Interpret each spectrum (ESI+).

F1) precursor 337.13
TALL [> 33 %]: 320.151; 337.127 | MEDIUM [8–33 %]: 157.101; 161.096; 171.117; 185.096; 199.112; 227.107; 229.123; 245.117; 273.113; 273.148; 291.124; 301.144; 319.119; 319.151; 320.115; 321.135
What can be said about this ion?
Likely calcium adduct ion: CaC14H23N3O4+. Confidence 0.70. Eluted at 4.5 min.

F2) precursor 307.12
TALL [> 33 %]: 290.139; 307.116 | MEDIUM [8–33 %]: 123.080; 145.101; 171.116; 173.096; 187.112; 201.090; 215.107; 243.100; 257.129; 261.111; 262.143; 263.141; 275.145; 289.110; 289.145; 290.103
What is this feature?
Fragments with one fitting formula: 171.116 C13H15+, 145.101 C11H13+. Formula: undetermined. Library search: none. Eluted at 4.5 min.

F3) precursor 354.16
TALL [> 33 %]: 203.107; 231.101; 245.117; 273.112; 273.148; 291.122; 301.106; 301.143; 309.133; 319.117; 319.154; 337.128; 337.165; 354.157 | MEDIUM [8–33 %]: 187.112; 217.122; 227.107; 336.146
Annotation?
Likely calcium adduct ion: CaC11H30N4O4S+. Confidence 0.62. Eluted at 4.6 min.

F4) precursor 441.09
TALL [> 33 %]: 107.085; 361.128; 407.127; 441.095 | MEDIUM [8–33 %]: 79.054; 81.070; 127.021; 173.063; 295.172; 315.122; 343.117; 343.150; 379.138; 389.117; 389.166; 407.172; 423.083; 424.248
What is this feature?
Fragments with one fitting formula: 107.085 C8H11+, 81.070 C6H9+, 79.054 C6H7+. Formula: undetermined. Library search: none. Eluted at 4.6 min.

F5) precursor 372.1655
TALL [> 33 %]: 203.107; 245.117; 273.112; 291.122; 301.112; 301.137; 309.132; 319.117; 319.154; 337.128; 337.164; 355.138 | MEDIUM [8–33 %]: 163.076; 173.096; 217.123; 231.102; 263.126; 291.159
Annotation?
Formula: undetermined. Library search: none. Eluted at 4.6 min.

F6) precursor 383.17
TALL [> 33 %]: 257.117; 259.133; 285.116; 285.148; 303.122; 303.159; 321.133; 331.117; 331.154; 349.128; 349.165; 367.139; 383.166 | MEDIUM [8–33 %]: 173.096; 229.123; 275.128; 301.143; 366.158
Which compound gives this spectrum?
Formula: undetermined. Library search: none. Eluted at 4.6 min.

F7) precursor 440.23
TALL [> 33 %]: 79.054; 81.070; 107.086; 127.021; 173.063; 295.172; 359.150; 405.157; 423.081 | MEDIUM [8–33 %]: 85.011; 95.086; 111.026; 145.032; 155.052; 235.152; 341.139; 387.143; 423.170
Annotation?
Fragments with one fitting formula: 107.086 C8H11+, 95.086 C7H11+, 81.070 C6H9+, 79.054 C6H7+. Formula: undetermined. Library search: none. Eluted at 4.7 min.

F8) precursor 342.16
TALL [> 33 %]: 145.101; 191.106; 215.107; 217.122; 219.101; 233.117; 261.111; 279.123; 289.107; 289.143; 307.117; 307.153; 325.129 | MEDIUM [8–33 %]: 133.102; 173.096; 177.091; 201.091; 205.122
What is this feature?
Fragments with one fitting formula: 145.101 C11H13+, 133.102 C10H13+. Formula: undetermined. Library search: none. Eluted at 4.7 min.

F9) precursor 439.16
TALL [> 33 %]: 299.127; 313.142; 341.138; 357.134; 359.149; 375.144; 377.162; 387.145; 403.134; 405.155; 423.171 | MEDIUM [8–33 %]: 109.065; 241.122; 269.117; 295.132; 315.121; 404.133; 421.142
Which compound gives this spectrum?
Fragments with one fitting formula: 109.065 C7H9O+. Formula: undetermined. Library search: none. Eluted at 4.7 min.

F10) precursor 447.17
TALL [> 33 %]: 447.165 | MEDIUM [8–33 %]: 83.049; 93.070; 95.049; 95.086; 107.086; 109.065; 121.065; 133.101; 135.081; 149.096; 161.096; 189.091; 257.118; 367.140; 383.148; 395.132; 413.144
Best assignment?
Fragments with one fitting formula: 133.101 C10H13+, 107.086 C8H11+, 95.086 C7H11+, 93.070 C7H9+. Formula: undetermined. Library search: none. Eluted at 4.7 min.

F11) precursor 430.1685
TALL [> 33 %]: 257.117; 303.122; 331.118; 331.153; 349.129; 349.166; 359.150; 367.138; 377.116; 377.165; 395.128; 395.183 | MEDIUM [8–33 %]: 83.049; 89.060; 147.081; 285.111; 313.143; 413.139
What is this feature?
Fragments with one fitting formula: 89.060 C4H9O2+. Often a marker: 89.060 (polyethylene glycol unit); isomers are possible. Formula: undetermined. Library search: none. Eluted at 4.7 min.

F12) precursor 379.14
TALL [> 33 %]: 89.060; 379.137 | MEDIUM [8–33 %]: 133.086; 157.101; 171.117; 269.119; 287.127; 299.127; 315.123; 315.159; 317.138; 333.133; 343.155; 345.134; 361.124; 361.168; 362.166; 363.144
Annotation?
Fragments with one fitting formula: 171.117 C13H15+, 157.101 C12H13+, 89.060 C4H9O2+. Often a marker: 89.060 (polyethylene glycol unit); isomers are possible. Formula: undetermined. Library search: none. Eluted at 4.8 min.

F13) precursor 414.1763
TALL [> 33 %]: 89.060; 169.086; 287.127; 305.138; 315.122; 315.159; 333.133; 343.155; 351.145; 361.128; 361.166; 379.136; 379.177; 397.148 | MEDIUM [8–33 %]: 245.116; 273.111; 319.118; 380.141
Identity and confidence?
Fragments with one fitting formula: 89.060 C4H9O2+. Often a marker: 89.060 (polyethylene glycol unit); isomers are possible. Formula: undetermined. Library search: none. Eluted at 4.9 min.

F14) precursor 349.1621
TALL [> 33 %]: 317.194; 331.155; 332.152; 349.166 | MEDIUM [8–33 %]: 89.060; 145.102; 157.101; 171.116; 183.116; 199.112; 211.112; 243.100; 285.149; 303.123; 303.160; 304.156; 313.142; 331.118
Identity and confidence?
Fragments with one fitting formula: 157.101 C12H13+, 145.102 C11H13+, 89.060 C4H9O2+. Often a marker: 89.060 (polyethylene glycol unit); isomers are possible. Formula: undetermined. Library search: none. Eluted at 4.9 min.

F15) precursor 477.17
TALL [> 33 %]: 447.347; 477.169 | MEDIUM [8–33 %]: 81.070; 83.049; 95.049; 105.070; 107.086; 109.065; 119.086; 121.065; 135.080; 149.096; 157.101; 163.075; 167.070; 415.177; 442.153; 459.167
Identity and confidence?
Fragments with one fitting formula: 157.101 C12H13+, 119.086 C9H11+, 107.086 C8H11+, 105.070 C8H9+, 95.049 C6H7O+, 81.070 C6H9+. Formula: undetermined. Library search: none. Eluted at 5.0 min.

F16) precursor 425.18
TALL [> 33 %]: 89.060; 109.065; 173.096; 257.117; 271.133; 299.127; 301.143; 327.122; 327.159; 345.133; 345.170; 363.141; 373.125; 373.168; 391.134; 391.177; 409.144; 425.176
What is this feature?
Fragments with one fitting formula: 89.060 C4H9O2+. Often a marker: 89.060 (polyethylene glycol unit); isomers are possible. Formula: undetermined. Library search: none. Eluted at 5.0 min.

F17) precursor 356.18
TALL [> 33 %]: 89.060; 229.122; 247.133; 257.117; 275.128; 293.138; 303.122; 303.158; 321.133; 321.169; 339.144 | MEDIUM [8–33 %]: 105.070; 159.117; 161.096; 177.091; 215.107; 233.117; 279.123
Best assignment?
Fragments with one fitting formula: 159.117 C12H15+, 105.070 C8H9+, 89.060 C4H9O2+. Often a marker: 89.060 (polyethylene glycol unit); isomers are possible. Formula: undetermined. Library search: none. Eluted at 5.1 min.

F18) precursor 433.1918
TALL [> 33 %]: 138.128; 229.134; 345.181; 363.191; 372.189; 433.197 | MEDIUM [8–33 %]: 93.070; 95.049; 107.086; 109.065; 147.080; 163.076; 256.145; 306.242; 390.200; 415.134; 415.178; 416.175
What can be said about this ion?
Fragments with one fitting formula: 138.128 C9H16N+, 107.086 C8H11+, 93.070 C7H9+. Formula: undetermined. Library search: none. Eluted at 5.1 min.

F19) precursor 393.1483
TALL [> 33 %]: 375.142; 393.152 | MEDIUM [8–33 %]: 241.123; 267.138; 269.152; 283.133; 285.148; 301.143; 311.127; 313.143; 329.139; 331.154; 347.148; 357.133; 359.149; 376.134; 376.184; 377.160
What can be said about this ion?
Likely metal adduct ion. Confidence 0.66. Eluted at 5.2 min.

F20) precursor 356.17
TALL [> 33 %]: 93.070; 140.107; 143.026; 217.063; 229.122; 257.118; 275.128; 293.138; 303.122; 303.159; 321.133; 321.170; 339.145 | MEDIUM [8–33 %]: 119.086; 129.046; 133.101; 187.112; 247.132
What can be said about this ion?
Likely metal adduct ion. Confidence 0.54. Eluted at 5.2 min.

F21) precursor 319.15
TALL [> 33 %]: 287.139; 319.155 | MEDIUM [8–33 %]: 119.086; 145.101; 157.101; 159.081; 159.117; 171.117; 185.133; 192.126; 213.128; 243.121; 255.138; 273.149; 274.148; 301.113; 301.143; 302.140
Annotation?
Likely calcium adduct ion: CaC13H29NO3S+. Confidence 0.52. Eluted at 5.2 min.

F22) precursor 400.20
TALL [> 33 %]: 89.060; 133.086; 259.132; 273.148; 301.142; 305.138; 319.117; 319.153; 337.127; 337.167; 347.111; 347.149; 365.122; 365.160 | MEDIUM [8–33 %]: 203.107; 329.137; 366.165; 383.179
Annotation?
Likely calcium adduct ion: CaC16H35NO6Na+. Confidence 0.52. Eluted at 5.2 min.

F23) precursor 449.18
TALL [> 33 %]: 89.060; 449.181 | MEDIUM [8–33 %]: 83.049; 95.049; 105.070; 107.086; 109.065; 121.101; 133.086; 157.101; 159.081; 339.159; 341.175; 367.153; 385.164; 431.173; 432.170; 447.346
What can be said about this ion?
Fragments with one fitting formula: 157.101 C12H13+, 121.101 C9H13+, 109.065 C7H9O+, 107.086 C8H11+, 105.070 C8H9+, 89.060 C4H9O2+, 83.049 C5H7O+. Often a marker: 89.060 (polyethylene glycol unit); isomers are possible. Formula: undetermined. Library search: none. Eluted at 5.3 min.

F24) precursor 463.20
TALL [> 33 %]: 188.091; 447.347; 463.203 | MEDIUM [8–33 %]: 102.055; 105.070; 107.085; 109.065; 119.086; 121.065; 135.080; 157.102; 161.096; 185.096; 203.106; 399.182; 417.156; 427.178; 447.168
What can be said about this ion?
Fragments with one fitting formula: 157.102 C12H13+, 119.086 C9H11+, 109.065 C7H9O+, 107.085 C8H11+, 105.070 C8H9+, 102.055 C4H8NO2+. Formula: undetermined. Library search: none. Eluted at 5.3 min.

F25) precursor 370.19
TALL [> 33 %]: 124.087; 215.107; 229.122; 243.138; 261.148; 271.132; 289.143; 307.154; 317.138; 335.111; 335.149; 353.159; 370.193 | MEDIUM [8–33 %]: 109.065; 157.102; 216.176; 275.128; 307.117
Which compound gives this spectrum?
Likely calcium adduct ion: CaC17H32NO5+. Confidence 0.62. Eluted at 5.3 min.

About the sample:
Source given for the study: environmental samples
Acquired on: Q Exactive
Preparation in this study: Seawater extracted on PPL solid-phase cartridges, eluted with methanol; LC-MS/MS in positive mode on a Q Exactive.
Run details: material: seawater dissolved organic matter; method: positive mode; extract: PPL solid-phase extraction
Data set: Marine DOM Hawaii K-Bay Survey
